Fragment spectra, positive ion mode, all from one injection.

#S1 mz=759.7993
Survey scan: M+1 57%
strong (>30%): 247.2438 [C18H31+] 265.2546 [C18H33O+] 283.2631 [C18H35O2+] 520.5131
medium (5-30%): 135.1161 149.1326 [C11H17+] 163.1490 [C12H19+] 167.1432 [C11H19O+] 181.1614 184.0729 209.1916 [C14H25O+] 248.2448 266.2575 759.7888 [precursor]
Annotation: Best ion formula, uncertain: C52H103O2+. tR 16.5 min.

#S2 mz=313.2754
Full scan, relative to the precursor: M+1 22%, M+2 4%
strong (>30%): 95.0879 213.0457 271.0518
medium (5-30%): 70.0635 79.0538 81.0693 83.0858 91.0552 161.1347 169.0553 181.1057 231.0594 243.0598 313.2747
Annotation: By mass alone: 91.0552 C7H7+, 83.0858 C6H11+, 79.0538 C6H7+. tR 16.5 min.

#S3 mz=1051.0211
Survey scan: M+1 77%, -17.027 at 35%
strong (>30%): 1051.0215 [precursor]
medium (5-30%): 264.2709 [C18H34N+] 292.3015 [C20H38N+] 1033.0096 [C70H130NO3+ (loss of H2O)] 1034.0162 [C70H131NO3+•]
weak (<5%): 635.5894 636.5929 [C40H78NO4+] 1021.0116 [C69H130NO3+ (loss of CH2O)] 1022.0069 1031.9773 1032.9348 1033.9418 1035.0059 [C70H130O4+•] 1035.9756
Annotation: Best ion formula, uncertain: C70H132NO4+. tR 16.6 min.

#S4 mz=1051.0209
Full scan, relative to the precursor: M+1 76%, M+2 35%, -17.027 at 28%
strong (>30%): 1051.0238 [precursor]
medium (5-30%): 264.2705 [C18H34N+] 292.3024 [C20H38N+] 1033.0132 [C70H130NO3+ (loss of H2O)] 1034.0167 [C70H131NO3+•] 1035.0186
weak (<5%): 265.2760 293.3034 635.5884 1021.0071 [C69H130NO3+ (loss of CH2O)] 1022.0107 [C69H131NO3+•] 1035.9702 1036.0135 1037.0000 [C69H130NO4+ (loss of CH2)]
Annotation: Best ion formula, uncertain: C70H132NO4+. tR 16.5 min.

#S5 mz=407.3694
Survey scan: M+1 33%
strong (>30%): 109.1021 [C8H13+] 119.0866 [C9H11+] 121.1014 [C9H13+] 133.1003 147.1175 [C11H15+] 149.1322 [C11H17+] 191.1792 [C14H23+] 203.1804 [C15H23+] 217.1968 [C16H25+] 229.1998 407.3706 [precursor]
medium (5-30%): 107.0859 [C8H11+] 123.1189 135.1183 [C10H15+]
Annotation: Best ion formula, uncertain: C30H47+. This spectrum alone may not be enough to confirm it. tR 16.6 min.

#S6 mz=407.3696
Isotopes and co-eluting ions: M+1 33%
strong (>30%): 95.0854 [C7H11+] 109.1025 [C8H13+] 119.0865 [C9H11+] 121.1016 [C9H13+] 133.1014 [C10H13+] 135.1175 [C10H15+] 147.1170 [C11H15+] 161.1362 189.1648 [C14H21+] 203.1804 [C15H23+] 217.1957 [C16H25+] 229.1973 [C17H25+] 407.3708 [precursor]
medium (5-30%): 163.1508
Annotation: Best ion formula, uncertain: C30H47+. This spectrum alone may not be enough to confirm it. tR 16.6 min.

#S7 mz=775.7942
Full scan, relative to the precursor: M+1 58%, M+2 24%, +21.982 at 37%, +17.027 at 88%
strong (>30%): 97.1014 [C7H13+] 111.1166 [C8H15+] 149.1319 435.4568 [C30H59O+] 461.4746 [C32H61O+] 462.4819 489.5052 [C34H65O+] 490.5075 534.5296 535.5307 757.7809 [C52H101O2+ (loss of H2O)] 758.7883 775.7971 [precursor]
medium (5-30%): 83.0846
Annotation: Best ion formula, uncertain: C52H103O3+. tR 16.5 min.

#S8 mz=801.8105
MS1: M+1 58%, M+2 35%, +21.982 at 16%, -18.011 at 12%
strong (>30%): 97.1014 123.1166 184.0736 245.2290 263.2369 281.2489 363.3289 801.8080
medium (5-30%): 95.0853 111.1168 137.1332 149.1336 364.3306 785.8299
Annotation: By mass alone: 149.1336 C11H17+, 137.1332 C10H17+, 123.1166 C9H15+, 111.1168 C8H15+, 97.1014 C7H13+, 95.0853 C7H11+. tR 16.6 min.

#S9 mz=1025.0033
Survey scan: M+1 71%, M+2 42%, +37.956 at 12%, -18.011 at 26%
strong (>30%): 1025.0060 [precursor]
medium (5-30%): 250.2556 264.2692 [C18H34N+] 660.6353 [C43H82NO3+] 1006.9955 [C68H128NO3+ (loss of H2O)] 1007.9981 [C68H129NO3+•] 1010.9848 [C67H128NO4+ (loss of CH2)]
weak (<5%): 177.0547 [C10H9O3+] 184.0743 [C9H12O4+•] 292.3030 521.5132 618.6216 [C41H80NO2+] 1008.9993 1009.9366
Annotation: Best ion formula, uncertain: C68H130NO4+. A better scan would help confirm this. tR 16.5 min.
Possible structures for C68H131NO5 [M+H-H2O]+ (probability): CCCCCCCCC=CCCCCCCCCCC(=O)OCCCCCCCCCCCCCCCCCCCCCCCCCCCC(=O)NC(CO)C(O)C=CCCCCCCCCCCCCCCC 5%; CCCCCCCC=CCCCCCCCC(=O)OCCCCCCCCCCCCCCCCCCCCCCCCCCCCCCC(=O)NC(CO)C(O)C=CCCCCCCCCCCCCCCC 4%; CCCCCCCCC=CCCCCCCCC(=O)OCCCCCCCCCCCCCCCCCCCCCCCCCCCCCC(=O)NC(CO)C(O)C=CCCCCCCCCCCCCCCC 3%; none of these 88%

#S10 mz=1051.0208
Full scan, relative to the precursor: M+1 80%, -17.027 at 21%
strong (>30%): 1051.0221 [precursor]
medium (5-30%): 264.2697 [C18H34N+] 292.3026 [C20H38N+] 1033.0071 [C70H130NO3+ (loss of H2O)] 1034.0128 [C70H131NO3+•] 1035.0188
weak (<5%): 252.2677 280.3043 293.3045 666.6397 [C42H84NO4+] 1021.0098 [C69H130NO3+ (loss of CH2O)] 1022.0080 1035.9860 1037.0157
Annotation: Tentatively CCCCCCCCC=CCCCCCCCC(=O)OCCCCCCCCCCCCCCC=CCCCCCCCCCCCCCCCC(=O)NC(CO)C(O)C=CCCCCCCCCCCCCCCC or a related isomer (C70H133NO5, [M+H-H2O]+). Class: Fatty Acyls. tR 16.5 min.
Possible structures for C70H133NO5 [M+H-H2O]+ (probability): CCCCCCCCC=CCCCCCCCC(=O)OCCCCCCCCCCCCCCC=CCCCCCCCCCCCCCCCC(=O)NC(CO)C(O)C=CCCCCCCCCCCCCCCC 13%; none of these 87%

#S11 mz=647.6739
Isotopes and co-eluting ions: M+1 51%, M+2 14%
strong (>30%): 135.1170 [C10H15+] 149.1321 [C11H17+] 163.1481 [C12H19+] 247.2433 [C18H31+] 265.2541 [C18H33O+]
medium (5-30%): 95.0850 [C7H11+] 121.1010 [C9H13+] 153.1273 [C10H17O+] 177.1636 [C13H21+] 181.1590 [C12H21O+] 191.1787 248.2458 266.2573 283.2636 [C18H35O2+]
Annotation: Best ion formula, uncertain: C44H87O2+. tR 16.6 min.
Possible structures for C44H86O2 [M+H]+ (probability): 23-methylpentacosyl (Z)-octadec-9-enoate, CCCCCCCCC=CCCCCCCCC(=O)OCCCCCCCCCCCCCCCCCCCCCCC(C)CC 26%; 1-O-24-methylpentacosyl oleate, CCCCCCCCC=CCCCCCCCC(=O)OCCCCCCCCCCCCCCCCCCCCCCCC(C)C 7%; none of these 67%

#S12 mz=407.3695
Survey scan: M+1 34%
strong (>30%): 95.0856 [C7H11+] 119.0866 [C9H11+] 121.1023 [C9H13+] 133.1012 [C10H13+] 147.1176 [C11H15+] 161.1347 175.1504 203.1808 [C15H23+] 407.3704 [precursor]
medium (5-30%): 109.1010 [C8H13+] 135.1167 [C10H15+] 149.1334 [C11H17+] 189.1646 [C14H21+] 217.1974
Annotation: Best ion formula, uncertain: C30H47+. This spectrum alone may not be enough to confirm it. tR 16.5 min.

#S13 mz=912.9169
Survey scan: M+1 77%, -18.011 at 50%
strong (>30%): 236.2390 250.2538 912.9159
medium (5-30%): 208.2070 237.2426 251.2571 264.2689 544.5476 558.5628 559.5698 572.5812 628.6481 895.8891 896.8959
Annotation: Neutral losses: NH3 to 895.8891. tR 16.5 min.

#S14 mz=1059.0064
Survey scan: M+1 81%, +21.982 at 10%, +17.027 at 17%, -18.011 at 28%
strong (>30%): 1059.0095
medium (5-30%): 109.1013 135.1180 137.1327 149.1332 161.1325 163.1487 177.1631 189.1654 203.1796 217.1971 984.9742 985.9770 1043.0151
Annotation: By mass alone: 163.1487 C12H19+, 161.1325 C12H17+, 149.1332 C11H17+, 137.1327 C10H17+, 135.1180 C10H15+, 109.1013 C8H13+. tR 16.6 min.

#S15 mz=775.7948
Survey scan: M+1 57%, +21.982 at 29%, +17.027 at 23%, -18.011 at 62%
strong (>30%): 97.1016 [C7H13+] 489.5066 [C34H65O+] 490.5087 534.5294 757.7842 [C52H101O2+ (loss of H2O)] 775.7918 [precursor]
medium (5-30%): 111.1169 [C8H15+] 281.2497 [C18H33O2+] 435.4566 [C30H59O+] 461.4744 [C32H61O+] 462.4775 471.4967 517.5361 [C36H69O+] 758.7919
Annotation: Best ion formula, uncertain: C52H103O3+. tR 16.6 min.

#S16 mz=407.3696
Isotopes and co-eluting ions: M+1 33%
strong (>30%): 95.0853 [C7H11+] 105.0699 [C8H9+] 119.0862 [C9H11+] 133.1012 [C10H13+] 147.1170 [C11H15+] 161.1320 [C12H17+] 203.1809 [C15H23+] 407.3700 [precursor]
medium (5-30%): 121.1010 [C9H13+] 149.1324 [C11H17+] 159.1181 [C12H15+] 177.1639 [C13H21+] 191.1805 [C14H23+] 215.1817
Annotation: Best ion formula, uncertain: C30H47+. This spectrum alone may not be enough to confirm it. tR 16.5 min.

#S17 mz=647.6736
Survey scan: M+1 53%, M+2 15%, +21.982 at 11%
strong (>30%): 247.2440 [C18H31+] 264.2706 265.2538 [C18H33O+]
medium (5-30%): 95.0853 [C7H11+] 121.1019 [C9H13+] 135.1170 [C10H15+] 149.1337 [C11H17+] 153.1281 [C10H17O+] 163.1487 [C12H19+] 177.1646 [C13H21+] 191.1812 [C14H23+] 248.2453 266.2565 283.2647 [C18H35O2+]
Annotation: Best ion formula, uncertain: C44H87O2+. tR 16.5 min.
Possible structures for C44H86O2 [M+H]+ (probability): 23-methylpentacosyl (Z)-octadec-9-enoate, CCCCCCCCC=CCCCCCCCC(=O)OCCCCCCCCCCCCCCCCCCCCCCC(C)CC 26%; 1-O-24-methylpentacosyl oleate, CCCCCCCCC=CCCCCCCCC(=O)OCCCCCCCCCCCCCCCCCCCCCCCC(C)C 7%; none of these 67%

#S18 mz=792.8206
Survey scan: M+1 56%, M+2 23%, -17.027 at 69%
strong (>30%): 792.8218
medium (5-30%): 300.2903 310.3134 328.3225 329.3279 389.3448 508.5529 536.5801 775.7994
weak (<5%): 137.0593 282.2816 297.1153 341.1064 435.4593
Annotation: Not annotated. tR 16.5 min.

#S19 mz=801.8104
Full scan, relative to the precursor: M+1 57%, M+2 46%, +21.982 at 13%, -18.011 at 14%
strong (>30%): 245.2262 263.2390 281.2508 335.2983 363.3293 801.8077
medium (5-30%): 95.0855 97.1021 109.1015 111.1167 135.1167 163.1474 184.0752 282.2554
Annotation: By mass alone: 135.1167 C10H15+, 111.1167 C8H15+, 109.1015 C8H13+, 97.1021 C7H13+, 95.0855 C7H11+. tR 16.6 min.

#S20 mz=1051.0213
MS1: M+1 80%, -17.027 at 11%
strong (>30%): 1051.0211 [precursor]
medium (5-30%): 264.2708 [C18H34N+] 292.3015 [C20H38N+] 1033.0095 [C70H130NO3+ (loss of H2O)] 1034.0157 [C70H131NO3+•] 1035.0131
weak (<5%): 280.3007 [C19H38N+] 293.3057 666.6428 [C42H84NO4+] 667.6468 1021.0083 [C69H130NO3+ (loss of CH2O)] 1022.0117 [C69H131NO3+•] 1036.0173 1037.0177
Annotation: Tentatively CCCCCCCCC=CCCCCCCCC(=O)OCCCCCCCCCCCCCCC=CCCCCCCCCCCCCCCCC(=O)NC(CO)C(O)C=CCCCCCCCCCCCCCCC or a related isomer (C70H133NO5, [M+H-H2O]+). Class: Fatty Acyls. tR 16.5 min.
Possible structures for C70H133NO5 [M+H-H2O]+ (probability): CCCCCCCCC=CCCCCCCCC(=O)OCCCCCCCCCCCCCCC=CCCCCCCCCCCCCCCCC(=O)NC(CO)C(O)C=CCCCCCCCCCCCCCCC 13%; none of these 87%

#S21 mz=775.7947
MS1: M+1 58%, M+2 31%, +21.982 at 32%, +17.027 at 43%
strong (>30%): 97.1009 [C7H13+] 111.1175 [C8H15+] 461.4730 [C32H61O+] 489.5057 [C34H65O+] 490.5088 534.5272 757.7837 [C52H101O2+ (loss of H2O)] 775.7900 [precursor]
medium (5-30%): 149.1323 [C11H17+] 163.1487 [C12H19+] 407.4280 [C28H55O+] 435.4567 [C30H59O+] 462.4749 758.7859
Annotation: Best ion formula, uncertain: C52H103O3+. tR 16.6 min.

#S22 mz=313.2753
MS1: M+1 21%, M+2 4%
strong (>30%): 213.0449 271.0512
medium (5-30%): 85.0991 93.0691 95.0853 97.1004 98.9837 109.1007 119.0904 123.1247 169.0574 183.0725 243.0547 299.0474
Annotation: Best ion formula, uncertain: C19H37O3+. Much of the strong signal is not assigned to this ion. tR 16.5 min.

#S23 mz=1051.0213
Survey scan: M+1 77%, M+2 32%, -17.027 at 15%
strong (>30%): 1051.0215 [precursor]
medium (5-30%): 264.2700 [C18H34N+] 292.3009 [C20H38N+] 1021.0103 [C69H130NO3+ (loss of CH2O)] 1033.0104 [C70H130NO3+ (loss of H2O)] 1034.0146 [C70H131NO3+•] 1035.0144
weak (<5%): 280.3046 293.3043 666.6416 [C42H84NO4+] 758.7444 [C50H96NO3+] 759.7510 1022.0135 [C69H131NO3+•] 1036.0164
Annotation: Tentatively CCCCCCCCC=CCCCCCCCC(=O)OCCCCCCCCCCCCCCC=CCCCCCCCCCCCCCCCC(=O)NC(CO)C(O)C=CCCCCCCCCCCCCCCC or a related isomer (C70H133NO5, [M+H-H2O]+). Class: Fatty Acyls. tR 16.5 min.
Possible structures for C70H133NO5 [M+H-H2O]+ (probability): CCCCCCCCC=CCCCCCCCC(=O)OCCCCCCCCCCCCCCC=CCCCCCCCCCCCCCCCC(=O)NC(CO)C(O)C=CCCCCCCCCCCCCCCC 13%; none of these 87%

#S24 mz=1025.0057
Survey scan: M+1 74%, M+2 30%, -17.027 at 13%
strong (>30%): 1025.0038 [precursor]
medium (5-30%): 250.2549 [C17H32N+] 264.2696 [C18H34N+] 292.3016 [C20H38N+] 1006.9925 [C68H128NO3+ (loss of H2O)] 1008.0002 [C68H129NO3+•]
weak (<5%): 177.0585 265.2742 618.6214 [C41H80NO2+] 660.6307 [C43H82NO3+] 994.9964 [C67H128NO3+ (loss of CH2O)] 995.9996 [C67H129NO3+•] 1008.9984 1010.9679
Annotation: Best ion formula, uncertain: C68H130NO4+. tR 16.5 min.
Possible structures for C68H131NO5 [M+H-H2O]+ (probability): CCCCCCCCC=CCCCCCCCCCC(=O)OCCCCCCCCCCCCCCCCCCCCCCCCCCCC(=O)NC(CO)C(O)C=CCCCCCCCCCCCCCCC 9%; CCCCCCCC=CCCCCCCCC(=O)OCCCCCCCCCCCCCCCCCCCCCCCCCCCCCCC(=O)NC(CO)C(O)C=CCCCCCCCCCCCCCCC 6%; CCCCCCCCC=CCCCCCCCC(=O)OCCCCCCCCCCCCCCCCCCCCCCCCCCCCCC(=O)NC(CO)C(O)C=CCCCCCCCCCCCCCCC 5%; none of these 80%

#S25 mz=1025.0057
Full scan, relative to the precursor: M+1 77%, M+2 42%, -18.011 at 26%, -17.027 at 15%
strong (>30%): 1025.0038 [precursor]
medium (5-30%): 250.2535 [C17H32N+] 264.2688 [C18H34N+] 292.3013 [C20H38N+] 660.6337 [C43H82NO3+] 1006.9965 [C68H128NO3+ (loss of H2O)] 1007.9988 [C68H129NO3+•]
weak (<5%): 236.2388 [C16H30N+] 397.3877 521.5244 760.7623 995.9943 [C67H129NO3+•] 1009.0085 1010.9964
Annotation: Best ion formula, uncertain: C68H130NO4+. tR 16.5 min.
Possible structures for C68H131NO5 [M+H-H2O]+ (probability): CCCCCCCCC=CCCCCCCCCCC(=O)OCCCCCCCCCCCCCCCCCCCCCCCCCCCC(=O)NC(CO)C(O)C=CCCCCCCCCCCCCCCC 9%; CCCCCCCC=CCCCCCCCC(=O)OCCCCCCCCCCCCCCCCCCCCCCCCCCCCCCC(=O)NC(CO)C(O)C=CCCCCCCCCCCCCCCC 6%; CCCCCCCCC=CCCCCCCCC(=O)OCCCCCCCCCCCCCCCCCCCCCCCCCCCCCC(=O)NC(CO)C(O)C=CCCCCCCCCCCCCCCC 5%; none of these 80%

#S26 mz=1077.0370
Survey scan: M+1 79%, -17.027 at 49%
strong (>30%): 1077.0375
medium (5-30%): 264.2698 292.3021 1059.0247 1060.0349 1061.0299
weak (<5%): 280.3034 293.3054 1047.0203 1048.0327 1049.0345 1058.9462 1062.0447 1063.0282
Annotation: Neutral losses: H2O to 1059.0247, CH2O to 1047.0203. tR 16.5 min.

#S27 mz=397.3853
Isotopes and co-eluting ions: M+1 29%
strong (>30%): 95.0861 [C7H11+] 109.1024 [C8H13+] 121.1015 [C9H13+] 133.1035 135.1167 [C10H15+] 147.1168 [C11H15+] 149.1344 161.1351 163.1497 [C12H19+] 175.1487 [C13H19+] 203.1811 [C15H23+] 205.0474 249.0351 397.3865 [precursor]
Annotation: Composition C29H49+; not identified further. Class: Steroids and steroid derivatives. tR 16.5 min.
Possible structures for C29H52O2 [M+H-2H2O]+ (probability): CCC(CCC(C)C1CCC2C3CCC4CC(O)CCC4(C)C3CC(O)C12C)C(C)C 6%; Stigmastane-3,6-diol, CCC(CCC(C)C1CCC2C3CC(O)C4CC(O)CCC4(C)C3CCC12C)C(C)C 5%; none of these 89%

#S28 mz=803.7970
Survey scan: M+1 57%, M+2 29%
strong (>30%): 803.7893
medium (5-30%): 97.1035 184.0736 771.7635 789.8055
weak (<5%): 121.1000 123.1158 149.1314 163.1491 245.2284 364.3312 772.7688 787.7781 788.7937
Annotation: By mass alone: 163.1491 C12H19+. tR 16.5 min.

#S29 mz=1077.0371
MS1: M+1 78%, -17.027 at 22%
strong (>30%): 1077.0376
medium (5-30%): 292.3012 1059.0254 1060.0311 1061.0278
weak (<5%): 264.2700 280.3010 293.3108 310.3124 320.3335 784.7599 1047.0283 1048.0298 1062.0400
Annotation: Neutral losses: H2O to 1059.0254, CH2O to 1047.0283. tR 16.5 min.
